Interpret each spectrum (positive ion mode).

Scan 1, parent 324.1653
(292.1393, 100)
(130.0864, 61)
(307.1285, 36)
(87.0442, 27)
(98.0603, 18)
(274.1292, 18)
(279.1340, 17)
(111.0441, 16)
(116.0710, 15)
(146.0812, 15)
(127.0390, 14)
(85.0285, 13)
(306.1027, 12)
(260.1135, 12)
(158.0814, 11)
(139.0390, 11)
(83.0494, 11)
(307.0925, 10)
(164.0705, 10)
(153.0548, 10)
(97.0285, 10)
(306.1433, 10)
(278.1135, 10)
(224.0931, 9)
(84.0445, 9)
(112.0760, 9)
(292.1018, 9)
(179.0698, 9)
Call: Tentative composition C13H26NO8+. RT = 1.3 min.
Fragment ions: 83.0494 C5H7O+; 84.0445 C4H6NO+; 85.0285 C4H5O2+; 87.0442 C4H7O2+; 97.0285 C5H5O2+; 98.0603 C5H8NO+; 111.0441 C6H7O2+; 112.0760 C6H10NO+; 116.0710 C5H10NO2+; 127.0390 C6H7O3+; 130.0864 C6H12NO2+; 139.0390 C7H7O3+; 146.0812 C6H12NO3+; 153.0548 C8H9O3+; 158.0814 C7H12NO3+; 164.0705 C9H10NO2+; 179.0698 C10H11O3+; 260.1135 C11H18NO6+ (loss of C2H8O2); 274.1292 C12H20NO6+ (loss of CH6O2); 292.1393 C12H22NO7+ (loss of CH4O)

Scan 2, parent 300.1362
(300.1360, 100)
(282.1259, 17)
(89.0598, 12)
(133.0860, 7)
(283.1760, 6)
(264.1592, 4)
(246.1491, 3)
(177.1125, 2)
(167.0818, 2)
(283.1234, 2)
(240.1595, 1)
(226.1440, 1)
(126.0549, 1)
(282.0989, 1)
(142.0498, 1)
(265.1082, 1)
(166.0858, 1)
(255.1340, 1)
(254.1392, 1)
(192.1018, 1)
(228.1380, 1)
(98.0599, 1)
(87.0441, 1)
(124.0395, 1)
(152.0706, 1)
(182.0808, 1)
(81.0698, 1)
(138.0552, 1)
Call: Formula candidates: C14H23NO4P+ 0.78; C15H23ClNO3+ 0.19. The first would be C14H22NO4P as [M+H]+. If C14H23NO4P+: assigned ions: 282.1259 C14H21NO3P+, 98.0599 C5H8NO+, 81.0698 C6H9+. Mass differences fit H2O to 282.1259. RT = 1.3 min

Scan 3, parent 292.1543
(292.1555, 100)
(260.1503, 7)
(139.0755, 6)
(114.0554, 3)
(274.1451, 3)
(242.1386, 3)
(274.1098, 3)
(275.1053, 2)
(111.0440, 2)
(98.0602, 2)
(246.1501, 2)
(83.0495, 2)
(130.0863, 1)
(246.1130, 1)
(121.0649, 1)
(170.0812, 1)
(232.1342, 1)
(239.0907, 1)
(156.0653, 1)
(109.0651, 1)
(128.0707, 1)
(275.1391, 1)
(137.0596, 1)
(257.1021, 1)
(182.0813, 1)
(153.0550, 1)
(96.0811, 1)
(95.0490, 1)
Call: Ion formula C16H22NO4+; adduct and structure open. A better scan would help confirm this. RT = 1.3 min.
Fragment ions: 83.0495 C5H7O+; 95.0490 C6H7O+; 96.0811 C6H10N+; 98.0602 C5H8NO+; 109.0651 C7H9O+; 111.0440 C6H7O2+; 114.0554 C5H8NO2+; 121.0649 C8H9O+; 128.0707 C6H10NO2+; 130.0863 C6H12NO2+; 137.0596 C8H9O2+; 139.0755 C8H11O2+; 153.0550 C8H9O3+; 156.0653 C7H10NO3+; 170.0812 C8H12NO3+; 182.0813 C9H12NO3+; 232.1342 C14H18NO2+ (loss of C2H4O2); 242.1386 C12H20NO4+ (loss of C4H2); 246.1130 C14H16NO3+ (loss of C2H6O); 246.1501 C15H20NO2+ (loss of CH2O2); 292.1555 C16H22NO4+ (precursor)

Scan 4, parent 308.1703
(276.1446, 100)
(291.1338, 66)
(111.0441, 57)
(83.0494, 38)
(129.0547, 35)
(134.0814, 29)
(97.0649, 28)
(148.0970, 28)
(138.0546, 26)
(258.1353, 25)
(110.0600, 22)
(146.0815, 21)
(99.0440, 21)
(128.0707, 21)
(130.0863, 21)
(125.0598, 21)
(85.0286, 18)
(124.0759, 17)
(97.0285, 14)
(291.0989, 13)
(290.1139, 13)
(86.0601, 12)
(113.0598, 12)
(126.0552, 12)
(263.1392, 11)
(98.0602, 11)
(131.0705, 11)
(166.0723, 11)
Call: Mass differences fit CH4O to 276.1446. Fragments with one fitting formula: 166.0723 C6H8N5O+, 148.0970 C6H14NO3+, 146.0815 C6H12NO3+, 134.0814 C5H12NO3+, 131.0705 C6H11O3+, 130.0863 C6H12NO2+, 129.0547 C6H9O3+, 128.0707 C6H10NO2+, 113.0598 C6H9O2+, 99.0440 C5H7O2+, 98.0602 C5H8NO+, 97.0649 C6H9O+, 97.0285 C5H5O2+, 86.0601 C4H8NO+, 85.0286 C4H5O2+, 83.0494 C5H7O+. RT = 1.3 min

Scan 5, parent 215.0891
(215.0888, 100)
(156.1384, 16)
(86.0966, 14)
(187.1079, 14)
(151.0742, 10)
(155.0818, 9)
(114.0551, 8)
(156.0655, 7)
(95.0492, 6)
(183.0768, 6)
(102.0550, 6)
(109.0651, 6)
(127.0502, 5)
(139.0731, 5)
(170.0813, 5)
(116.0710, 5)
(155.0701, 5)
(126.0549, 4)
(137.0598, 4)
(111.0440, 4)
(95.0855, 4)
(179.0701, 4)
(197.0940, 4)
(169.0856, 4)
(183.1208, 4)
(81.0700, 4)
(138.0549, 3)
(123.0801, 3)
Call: Mass differences fit CH2O2 + H2O to 151.0742. Fragments with one fitting formula: 170.0813 C8H12NO3+, 156.0655 C7H10NO3+, 155.0818 C7H11N2O2+, 138.0549 C7H8NO2+. RT = 1.4 min

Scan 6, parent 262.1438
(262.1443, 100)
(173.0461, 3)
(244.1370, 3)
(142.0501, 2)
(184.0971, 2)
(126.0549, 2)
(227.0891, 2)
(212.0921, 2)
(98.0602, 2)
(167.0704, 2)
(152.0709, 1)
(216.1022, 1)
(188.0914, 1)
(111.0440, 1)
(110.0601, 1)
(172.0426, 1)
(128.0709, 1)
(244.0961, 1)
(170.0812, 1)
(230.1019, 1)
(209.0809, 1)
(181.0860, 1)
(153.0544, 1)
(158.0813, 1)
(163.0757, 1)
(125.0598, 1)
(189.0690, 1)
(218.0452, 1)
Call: Tentative composition C15H20NO3+. RT = 1.5 min.
Fragment ions: 98.0602 C5H8NO+; 110.0601 C6H8NO+; 111.0440 C6H7O2+; 125.0598 C7H9O2+; 126.0549 C6H8NO2+; 128.0709 C6H10NO2+; 142.0501 C6H8NO3+; 152.0709 C8H10NO2+; 153.0544 C8H9O3+; 158.0813 C7H12NO3+; 163.0757 C10H11O2+ (loss of C5H9NO); 167.0704 C9H11O3+ (loss of C6H9N); 170.0812 C8H12NO3+ (loss of C7H8); 181.0860 C10H13O3+ (loss of C5H7N); 184.0971 C9H14NO3+ (loss of C6H6); 216.1022 C13H14NO2+ (loss of C2H6O); 262.1443 C15H20NO3+ (precursor)

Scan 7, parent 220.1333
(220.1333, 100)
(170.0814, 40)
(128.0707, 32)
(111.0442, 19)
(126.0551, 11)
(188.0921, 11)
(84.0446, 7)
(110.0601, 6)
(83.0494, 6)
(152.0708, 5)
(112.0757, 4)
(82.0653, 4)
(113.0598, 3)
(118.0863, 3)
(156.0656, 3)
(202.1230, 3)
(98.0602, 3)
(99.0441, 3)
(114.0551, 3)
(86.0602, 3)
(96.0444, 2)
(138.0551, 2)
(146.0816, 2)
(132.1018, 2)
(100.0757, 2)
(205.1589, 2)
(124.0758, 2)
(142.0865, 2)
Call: Ion C13H18NO2+, likely [M+H]+ of C13H17NO2; structure open. RT = 1.5 min.
Fragment ions: 82.0653 C5H8N+; 83.0494 C5H7O+; 84.0446 C4H6NO+; 86.0602 C4H8NO+; 96.0444 C5H6NO+; 98.0602 C5H8NO+; 99.0441 C5H7O2+; 100.0757 C5H10NO+; 110.0601 C6H8NO+; 111.0442 C6H7O2+; 112.0757 C6H10NO+; 113.0598 C6H9O2+; 114.0551 C5H8NO2+; 118.0863 C5H12NO2+; 124.0758 C7H10NO+ (loss of C6H8O); 126.0551 C6H8NO2+ (loss of C7H10); 128.0707 C6H10NO2+ (loss of C7H8); 132.1018 C6H14NO2+ (loss of C7H4); 138.0551 C7H8NO2+ (loss of C6H10); 142.0865 C7H12NO2+ (loss of C6H6); 152.0708 C8H10NO2+ (loss of C5H8); 202.1230 C13H16NO+ (loss of H2O); 220.1333 C13H18NO2+ (precursor)

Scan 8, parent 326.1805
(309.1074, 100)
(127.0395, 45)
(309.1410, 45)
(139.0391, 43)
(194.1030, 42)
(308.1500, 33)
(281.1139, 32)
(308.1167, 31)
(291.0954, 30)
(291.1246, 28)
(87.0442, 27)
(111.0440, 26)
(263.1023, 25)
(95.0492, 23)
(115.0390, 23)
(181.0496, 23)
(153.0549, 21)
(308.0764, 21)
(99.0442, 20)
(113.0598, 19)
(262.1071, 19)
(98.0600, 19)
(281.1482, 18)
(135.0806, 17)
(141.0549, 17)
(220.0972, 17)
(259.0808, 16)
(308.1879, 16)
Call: Fragments with one fitting formula: 153.0549 C8H9O3+, 141.0549 C7H9O3+, 139.0391 C7H7O3+, 135.0806 C9H11O+, 127.0395 C6H7O3+, 115.0390 C5H7O3+, 113.0598 C6H9O2+, 111.0440 C6H7O2+, 99.0442 C5H7O2+, 98.0600 C5H8NO+, 95.0492 C6H7O+, 87.0442 C4H7O2+. RT = 1.5 min

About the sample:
Source given for the study: Ocean Environmental Samples
MS platform: Q Exactive
Sample: method: Q Exactive
Data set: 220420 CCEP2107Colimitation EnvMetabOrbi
